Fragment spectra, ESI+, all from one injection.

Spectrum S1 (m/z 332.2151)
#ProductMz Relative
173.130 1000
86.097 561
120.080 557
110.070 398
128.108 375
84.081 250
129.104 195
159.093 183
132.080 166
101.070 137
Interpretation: Small ions: 128.108 C7H14NO+, 120.080 C8H10N+, 86.097 C5H12N+, 84.081 C5H10N+. Often a marker: 120.080 (phenylalanine immonium), 86.097 (leucine or isoleucine immonium), 84.081 (lysine or pipecolate immonium); isomers are possible. Eluted at 3.3 min.

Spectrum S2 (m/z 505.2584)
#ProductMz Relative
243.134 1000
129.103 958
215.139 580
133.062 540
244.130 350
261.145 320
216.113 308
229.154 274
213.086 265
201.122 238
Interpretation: Small ions: 129.103 C6H13N2O+. Eluted at 3.3 min.

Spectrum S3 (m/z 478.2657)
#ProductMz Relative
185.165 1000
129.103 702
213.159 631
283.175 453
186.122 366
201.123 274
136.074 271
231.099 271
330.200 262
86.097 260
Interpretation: Small ions: 86.097 C5H12N+. Often a marker: 86.097 (leucine or isoleucine immonium); isomers are possible. Eluted at 3.4 min.

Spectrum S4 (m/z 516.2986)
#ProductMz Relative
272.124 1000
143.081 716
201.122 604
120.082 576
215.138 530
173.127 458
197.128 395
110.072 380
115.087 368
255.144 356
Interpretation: Small ions: 115.087 C5H11N2O+, 110.072 C5H8N3+. Often a marker: 110.072 (histidine immonium); isomers are possible. Eluted at 3.4 min.

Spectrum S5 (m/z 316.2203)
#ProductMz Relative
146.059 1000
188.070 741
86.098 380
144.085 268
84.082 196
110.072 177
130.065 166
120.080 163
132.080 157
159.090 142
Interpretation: Best ion formula, uncertain: C15H30N3O4+. This scan alone may not settle the call. Eluted at 3.4 min.

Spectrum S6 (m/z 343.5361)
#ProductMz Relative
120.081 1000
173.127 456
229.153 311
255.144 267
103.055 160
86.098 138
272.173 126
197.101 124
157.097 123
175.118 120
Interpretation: Small ions: 120.081 C8H10N+, 103.055 C8H7+. Often a marker: 120.081 (phenylalanine immonium); isomers are possible. Eluted at 3.4 min.

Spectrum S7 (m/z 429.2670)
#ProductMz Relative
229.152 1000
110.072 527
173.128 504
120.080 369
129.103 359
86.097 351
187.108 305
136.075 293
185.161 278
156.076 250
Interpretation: Small ions: 86.097 C5H12N+. Often a marker: 86.097 (leucine or isoleucine immonium); isomers are possible. Eluted at 3.4 min.

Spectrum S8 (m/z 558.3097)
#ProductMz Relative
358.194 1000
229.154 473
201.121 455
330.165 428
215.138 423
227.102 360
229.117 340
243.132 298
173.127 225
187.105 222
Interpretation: Fragments: 358.194 C11H28N5O8+, 243.132 C6H19N4O6+. Best ion formula, uncertain: C25H44N5O9+. Confidence 0.54. Eluted at 3.4 min.

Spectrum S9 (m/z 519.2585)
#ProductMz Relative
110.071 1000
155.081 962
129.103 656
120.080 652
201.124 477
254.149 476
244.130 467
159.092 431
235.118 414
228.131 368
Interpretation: Small ions: 159.092 C10H11N2+, 129.103 C6H13N2O+, 120.080 C8H10N+, 110.071 C5H8N3+. Often a marker: 159.092 (tryptophan immonium), 120.080 (phenylalanine immonium), 110.071 (histidine immonium); isomers are possible. Eluted at 3.5 min.

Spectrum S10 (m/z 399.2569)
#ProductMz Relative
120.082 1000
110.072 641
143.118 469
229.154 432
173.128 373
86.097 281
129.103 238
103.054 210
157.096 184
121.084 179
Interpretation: C19H35N4O5+; most likely C19H34N4O5 as [M+H]+. No structure assigned. This scan alone may not settle the call. Confidence 0.72. Eluted at 3.5 min.
Structure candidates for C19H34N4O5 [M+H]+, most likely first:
  CCC(C)C(NC(=O)C1CCCN1C(=O)C(NC(=O)C(C)N)C(C)C)C(=O)O 12%
  not listed 88%

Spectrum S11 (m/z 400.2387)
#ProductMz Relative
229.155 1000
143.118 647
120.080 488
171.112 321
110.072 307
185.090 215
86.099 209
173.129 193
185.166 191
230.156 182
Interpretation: Small ions: 110.072 C5H8N3+. Often a marker: 110.072 (histidine immonium); isomers are possible. Eluted at 3.5 min.

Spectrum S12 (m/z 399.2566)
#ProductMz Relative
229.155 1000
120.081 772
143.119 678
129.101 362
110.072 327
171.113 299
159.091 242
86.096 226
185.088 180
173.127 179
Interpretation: C19H35N4O5+; most likely C19H34N4O5 as [M+H]+. No structure assigned. This scan alone may not settle the call. Confidence 0.70. Eluted at 3.5 min.
Structure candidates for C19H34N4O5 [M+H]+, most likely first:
  CCC(C)C(NC(=O)C1CCCN1C(=O)C(NC(=O)C(C)N)C(C)C)C(=O)O 12%
  not listed 88%

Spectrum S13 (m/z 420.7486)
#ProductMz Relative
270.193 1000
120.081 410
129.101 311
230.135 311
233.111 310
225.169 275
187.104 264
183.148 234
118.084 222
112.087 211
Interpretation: Small ions: 120.081 C8H10N+, 112.087 C5H10N3+. Often a marker: 120.081 (phenylalanine immonium); isomers are possible. Eluted at 3.5 min.

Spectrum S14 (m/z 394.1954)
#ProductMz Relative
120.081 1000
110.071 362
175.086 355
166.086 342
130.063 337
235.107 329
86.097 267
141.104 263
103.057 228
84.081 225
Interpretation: Peaks explained: 175.086 C10H11N2O+, 120.081 C8H10N+, 110.071 C5H8N3+. [M+H]+ of C19H27N3O6; a weak lead is Asp-Ile-Phe, CCC(C)C(NC(=O)C(N)CC(=O)O)C(=O)NC(Cc1ccccc1)C(=O)O or something close to it. Confidence 0.50. Eluted at 3.5 min.
Structure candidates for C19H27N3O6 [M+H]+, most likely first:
  Asp-Leu-Phe, CC(C)CC(NC(=O)C(N)CC(=O)O)C(=O)NC(Cc1ccccc1)C(=O)O 16%
  Asp-Ile-Phe, CCC(C)C(NC(=O)C(N)CC(=O)O)C(=O)NC(Cc1ccccc1)C(=O)O 11%
  Asp-Phe-Leu, CC(C)CC(NC(=O)C(Cc1ccccc1)NC(=O)C(N)CC(=O)O)C(=O)O 7%
  Leu-Asp-Phe, CC(C)CC(N)C(=O)NC(CC(=O)O)C(=O)NC(Cc1ccccc1)C(=O)O 6%
  not listed 60%

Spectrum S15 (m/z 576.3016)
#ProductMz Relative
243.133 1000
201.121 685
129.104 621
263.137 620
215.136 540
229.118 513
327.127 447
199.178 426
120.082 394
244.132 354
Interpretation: C25H46N5O8S+; most likely C25H45N5O8S as [M+H]+. No structure assigned. This scan alone may not settle the call. Confidence 0.90. Eluted at 3.5 min.

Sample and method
Organism or sample type: Mus musculus
Mass spectrometer: maXis 4G
Preparation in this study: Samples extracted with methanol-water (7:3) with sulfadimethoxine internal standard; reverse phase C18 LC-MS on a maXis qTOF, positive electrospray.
Material: duodenum
Extract: methanol-water (7:3)
Treatment: vehicle
Data set: Bile acids gavage experiment
Keywords: bile acids, mice
